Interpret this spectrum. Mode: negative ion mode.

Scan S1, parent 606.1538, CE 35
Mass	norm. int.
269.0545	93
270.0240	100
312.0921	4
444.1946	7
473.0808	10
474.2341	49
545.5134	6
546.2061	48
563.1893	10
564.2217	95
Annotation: Tentative composition C28H29O15-. What was isolated is the M+1 isotope of that ion. Retention 76.2 min.

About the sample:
Listed for the study as a whole: Petroselinum crispum, blank sample
Instrument: LTQ-FT (Thermo Fisher Scientific)
Sample metadata: treatment: greenhouse grown, 15N labeled; organism: Petroselinum crispum; tissue: shoot
Data set: LC-MS analysis of parsley
